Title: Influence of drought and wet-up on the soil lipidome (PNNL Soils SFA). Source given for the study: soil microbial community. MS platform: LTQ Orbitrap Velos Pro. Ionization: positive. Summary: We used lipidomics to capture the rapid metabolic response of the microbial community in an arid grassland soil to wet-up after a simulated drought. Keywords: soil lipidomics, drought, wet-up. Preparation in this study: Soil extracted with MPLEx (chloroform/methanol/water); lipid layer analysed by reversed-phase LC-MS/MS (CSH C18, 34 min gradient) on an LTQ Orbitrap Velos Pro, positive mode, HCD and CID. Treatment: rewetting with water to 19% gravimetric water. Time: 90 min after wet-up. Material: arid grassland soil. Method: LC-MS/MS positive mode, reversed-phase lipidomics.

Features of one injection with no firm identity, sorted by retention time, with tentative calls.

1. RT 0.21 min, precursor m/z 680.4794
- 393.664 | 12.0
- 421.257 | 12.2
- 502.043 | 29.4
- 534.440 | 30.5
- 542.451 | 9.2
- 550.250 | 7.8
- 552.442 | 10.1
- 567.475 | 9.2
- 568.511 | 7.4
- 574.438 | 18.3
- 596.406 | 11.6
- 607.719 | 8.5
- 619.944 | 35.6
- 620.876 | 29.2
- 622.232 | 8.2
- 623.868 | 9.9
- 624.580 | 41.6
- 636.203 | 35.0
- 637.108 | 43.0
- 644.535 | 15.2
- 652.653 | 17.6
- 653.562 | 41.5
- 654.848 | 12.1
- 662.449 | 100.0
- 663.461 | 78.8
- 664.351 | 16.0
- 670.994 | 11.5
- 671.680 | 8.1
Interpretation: Tentative composition C42H67NO4P+. Another ion of the same compound would help confirm this. Some main peaks are unassigned, so the spectrum may be mixed.

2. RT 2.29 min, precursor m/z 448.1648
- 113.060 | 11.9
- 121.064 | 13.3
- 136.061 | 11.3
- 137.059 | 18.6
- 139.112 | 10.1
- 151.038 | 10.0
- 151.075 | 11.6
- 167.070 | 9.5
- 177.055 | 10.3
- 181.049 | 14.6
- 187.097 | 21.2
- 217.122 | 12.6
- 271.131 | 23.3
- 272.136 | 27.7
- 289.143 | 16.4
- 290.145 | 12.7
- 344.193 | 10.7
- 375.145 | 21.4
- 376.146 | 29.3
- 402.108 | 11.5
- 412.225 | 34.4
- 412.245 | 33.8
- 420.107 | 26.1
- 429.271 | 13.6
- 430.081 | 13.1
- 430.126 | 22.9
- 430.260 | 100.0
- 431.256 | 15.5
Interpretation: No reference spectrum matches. No confident formula. Small ions: 151.075 C9H11O2+, 139.112 C9H15O+, 121.064 C8H9O+, 113.060 C6H9O2+.

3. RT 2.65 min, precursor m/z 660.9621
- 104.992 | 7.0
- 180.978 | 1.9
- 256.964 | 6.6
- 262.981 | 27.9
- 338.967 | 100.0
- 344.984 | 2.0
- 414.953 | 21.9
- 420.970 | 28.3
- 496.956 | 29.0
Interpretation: Likely inorganic or metal-containing ion.

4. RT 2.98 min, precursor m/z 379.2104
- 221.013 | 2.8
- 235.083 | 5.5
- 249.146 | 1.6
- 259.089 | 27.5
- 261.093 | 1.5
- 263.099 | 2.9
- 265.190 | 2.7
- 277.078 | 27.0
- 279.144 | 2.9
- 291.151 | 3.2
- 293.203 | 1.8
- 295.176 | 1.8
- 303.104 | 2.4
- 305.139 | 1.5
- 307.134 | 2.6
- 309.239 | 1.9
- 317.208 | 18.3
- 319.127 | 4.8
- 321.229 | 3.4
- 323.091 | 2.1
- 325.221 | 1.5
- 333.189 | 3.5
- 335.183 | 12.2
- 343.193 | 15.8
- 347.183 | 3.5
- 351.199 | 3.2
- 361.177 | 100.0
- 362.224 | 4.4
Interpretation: Tentative composition C21H31O6+. A better scan would help confirm this. Some main peaks are unassigned, so the spectrum may be mixed.

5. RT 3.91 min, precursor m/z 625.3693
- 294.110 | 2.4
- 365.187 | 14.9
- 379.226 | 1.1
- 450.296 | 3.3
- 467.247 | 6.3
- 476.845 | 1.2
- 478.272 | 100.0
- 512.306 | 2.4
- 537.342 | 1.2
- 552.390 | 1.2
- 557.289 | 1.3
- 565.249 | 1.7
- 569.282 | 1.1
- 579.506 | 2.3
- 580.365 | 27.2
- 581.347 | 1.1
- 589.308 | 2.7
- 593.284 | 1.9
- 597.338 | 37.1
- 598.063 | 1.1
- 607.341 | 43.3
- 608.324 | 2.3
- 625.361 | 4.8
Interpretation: Ion C33H49N6O6+, likely [M+H]+ of C33H48N6O6; structure open. Likely class: Carboxylic acids and derivatives. A better scan would help confirm this.
Peak assignments: 365.187 C22H25N2O3+; 597.338 C31H45N6O6+

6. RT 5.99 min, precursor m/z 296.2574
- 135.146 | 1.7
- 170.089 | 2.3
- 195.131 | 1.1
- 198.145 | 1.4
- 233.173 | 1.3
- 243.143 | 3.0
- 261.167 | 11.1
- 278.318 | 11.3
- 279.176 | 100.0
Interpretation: The ion is C18H34NO2+. A better scan would help confirm this. Some main peaks are unassigned, so the spectrum may be mixed.

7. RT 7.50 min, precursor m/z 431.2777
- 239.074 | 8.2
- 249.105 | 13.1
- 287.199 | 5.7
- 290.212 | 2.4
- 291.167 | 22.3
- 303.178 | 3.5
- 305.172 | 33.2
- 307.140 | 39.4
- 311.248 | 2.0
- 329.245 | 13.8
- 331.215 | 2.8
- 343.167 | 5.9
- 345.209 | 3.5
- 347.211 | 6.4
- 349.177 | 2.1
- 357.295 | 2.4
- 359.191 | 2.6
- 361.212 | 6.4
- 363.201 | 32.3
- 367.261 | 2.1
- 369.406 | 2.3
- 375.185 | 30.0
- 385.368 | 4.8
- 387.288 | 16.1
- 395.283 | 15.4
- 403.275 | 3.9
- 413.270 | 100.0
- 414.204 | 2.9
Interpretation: Tentative composition C26H39O5+.

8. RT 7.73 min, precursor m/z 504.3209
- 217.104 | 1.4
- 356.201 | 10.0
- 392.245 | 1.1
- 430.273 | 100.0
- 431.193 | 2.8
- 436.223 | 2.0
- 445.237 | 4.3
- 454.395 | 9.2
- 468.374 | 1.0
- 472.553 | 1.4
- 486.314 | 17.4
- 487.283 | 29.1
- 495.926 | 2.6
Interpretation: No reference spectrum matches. Tentative formulas, best first: C31H42N3O3+ (59% of fragment height).

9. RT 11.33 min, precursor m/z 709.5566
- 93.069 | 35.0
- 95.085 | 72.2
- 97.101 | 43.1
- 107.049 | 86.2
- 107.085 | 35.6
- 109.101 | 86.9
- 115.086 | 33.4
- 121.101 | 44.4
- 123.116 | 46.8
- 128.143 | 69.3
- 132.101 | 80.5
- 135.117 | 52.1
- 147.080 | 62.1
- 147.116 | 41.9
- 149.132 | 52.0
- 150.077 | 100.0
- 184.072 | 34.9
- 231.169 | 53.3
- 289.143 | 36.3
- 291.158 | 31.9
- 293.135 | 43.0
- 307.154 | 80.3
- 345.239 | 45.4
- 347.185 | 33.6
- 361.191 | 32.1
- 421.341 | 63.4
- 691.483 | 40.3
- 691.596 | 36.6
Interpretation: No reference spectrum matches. No confident formula. Small ions: 150.077 C6H8N5+, 149.132 C11H17+, 147.116 C11H15+, 135.117 C10H15+, 132.101 C6H14NO2+, 128.143 C8H18N+, 123.116 C9H15+, 121.101 C9H13+, 115.086 C5H11N2O+, 109.101 C8H13+, 107.085 C8H11+, 107.049 C7H7O+, 97.101 C7H13+, 95.085 C7H11+, 93.069 C7H9+.

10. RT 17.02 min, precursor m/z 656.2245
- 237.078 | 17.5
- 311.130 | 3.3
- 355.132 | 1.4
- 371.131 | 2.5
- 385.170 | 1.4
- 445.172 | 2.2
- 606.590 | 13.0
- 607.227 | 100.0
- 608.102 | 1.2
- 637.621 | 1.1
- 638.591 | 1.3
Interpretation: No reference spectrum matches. Tentative formulas, best first: C32H38N3O10S+ (76% of fragment height).

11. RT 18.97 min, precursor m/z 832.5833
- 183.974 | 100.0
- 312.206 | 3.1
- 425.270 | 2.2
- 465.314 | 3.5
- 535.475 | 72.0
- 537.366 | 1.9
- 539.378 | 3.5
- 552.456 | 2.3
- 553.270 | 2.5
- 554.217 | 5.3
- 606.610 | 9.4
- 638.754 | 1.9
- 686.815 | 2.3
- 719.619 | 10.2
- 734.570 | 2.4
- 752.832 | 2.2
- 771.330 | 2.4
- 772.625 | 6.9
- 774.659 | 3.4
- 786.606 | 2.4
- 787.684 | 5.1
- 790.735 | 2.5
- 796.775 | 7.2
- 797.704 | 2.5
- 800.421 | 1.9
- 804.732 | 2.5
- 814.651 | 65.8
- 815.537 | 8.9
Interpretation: Tentative composition C48H83NO8P+.

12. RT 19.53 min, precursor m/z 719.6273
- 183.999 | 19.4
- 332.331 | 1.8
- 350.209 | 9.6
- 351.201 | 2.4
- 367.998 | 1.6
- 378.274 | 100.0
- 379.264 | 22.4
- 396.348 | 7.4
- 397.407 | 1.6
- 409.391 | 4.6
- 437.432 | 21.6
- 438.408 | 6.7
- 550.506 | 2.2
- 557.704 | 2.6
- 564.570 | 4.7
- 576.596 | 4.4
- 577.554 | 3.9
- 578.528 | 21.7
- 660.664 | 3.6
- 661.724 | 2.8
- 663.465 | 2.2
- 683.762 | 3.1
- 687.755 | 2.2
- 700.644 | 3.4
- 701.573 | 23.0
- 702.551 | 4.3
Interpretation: Tentative composition C44H83N2O5+. A better scan would help confirm this.
Peak assignments: 378.274 C23H38O4+•; 379.264 C26H35O2+; 564.570 C37H74NO2+

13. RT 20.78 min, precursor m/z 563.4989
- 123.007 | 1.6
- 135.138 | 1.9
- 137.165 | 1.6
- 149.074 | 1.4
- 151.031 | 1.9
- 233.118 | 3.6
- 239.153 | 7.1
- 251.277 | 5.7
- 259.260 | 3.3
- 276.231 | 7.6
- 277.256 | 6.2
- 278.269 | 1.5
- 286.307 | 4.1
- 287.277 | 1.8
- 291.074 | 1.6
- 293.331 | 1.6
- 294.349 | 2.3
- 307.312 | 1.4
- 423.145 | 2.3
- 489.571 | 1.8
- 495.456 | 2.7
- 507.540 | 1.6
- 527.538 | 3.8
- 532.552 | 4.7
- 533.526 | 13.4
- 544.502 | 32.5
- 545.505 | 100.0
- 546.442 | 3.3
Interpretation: The ion is C36H67O4+. A better scan would help confirm this. Some main peaks are unassigned, so the spectrum may be mixed.

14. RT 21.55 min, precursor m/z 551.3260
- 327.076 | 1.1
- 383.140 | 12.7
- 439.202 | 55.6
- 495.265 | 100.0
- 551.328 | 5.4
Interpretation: Ion C34H48O4P+, likely [M+H]+ of C34H47O4P; structure open.
Candidates for C34H47O4P [M+H]+, with the chance of each: bis(2,4-ditert-butylphenyl) phenyl phosphate, CC(C)(C)c1ccc(OP(=O)(Oc2ccccc2)Oc2ccc(C(C)(C)C)cc2C(C)(C)C)c(C(C)(C)C)c1: 28%; CC(C)(C)c1ccc(OP(=O)(Oc2ccc(C(C)(C)C)cc2)Oc2ccc(C(C)(C)C)cc2C(C)(C)C)cc1 (in silico): 3%; none of these: 69%
Peak assignments: 383.140 C22H24O4P+; 439.202 C26H32O4P+; 495.265 C30H40O4P+; 551.328 precursor

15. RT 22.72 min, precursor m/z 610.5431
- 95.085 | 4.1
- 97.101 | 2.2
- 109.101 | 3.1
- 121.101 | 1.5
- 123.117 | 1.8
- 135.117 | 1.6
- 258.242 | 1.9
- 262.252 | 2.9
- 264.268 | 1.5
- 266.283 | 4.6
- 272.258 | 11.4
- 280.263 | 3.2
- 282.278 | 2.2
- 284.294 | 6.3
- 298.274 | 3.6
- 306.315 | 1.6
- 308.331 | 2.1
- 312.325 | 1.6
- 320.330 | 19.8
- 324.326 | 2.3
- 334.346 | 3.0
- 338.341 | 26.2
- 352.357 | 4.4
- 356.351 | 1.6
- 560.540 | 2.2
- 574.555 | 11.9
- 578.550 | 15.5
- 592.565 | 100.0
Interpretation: Likely inorganic or metal-containing ion. A better scan would help confirm this.

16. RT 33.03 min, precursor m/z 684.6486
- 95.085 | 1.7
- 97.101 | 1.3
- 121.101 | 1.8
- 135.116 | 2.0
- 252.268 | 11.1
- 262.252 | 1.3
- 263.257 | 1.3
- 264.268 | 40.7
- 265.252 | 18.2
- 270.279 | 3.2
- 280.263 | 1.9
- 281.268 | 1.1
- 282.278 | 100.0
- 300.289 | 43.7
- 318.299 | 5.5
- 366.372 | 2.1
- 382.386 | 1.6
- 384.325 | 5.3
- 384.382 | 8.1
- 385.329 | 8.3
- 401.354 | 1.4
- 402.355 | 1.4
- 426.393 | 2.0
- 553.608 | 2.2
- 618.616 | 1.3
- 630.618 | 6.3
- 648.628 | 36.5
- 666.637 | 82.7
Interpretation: A weak lead: Cer 42:0;O4, C42H85NO5, [M+H]+.
Peak assignments: 252.268 C17H34N+; 264.268 C18H34N+; 265.252 C18H33O+; 282.278 C18H36NO+; 300.289 C18H38NO2+; 318.299 C18H40NO3+; 384.382 C24H50NO2+; 385.329 C23H45O4+; 630.618 C42H80NO2+; 648.628 C42H82NO3+; 666.637 C42H84NO4+
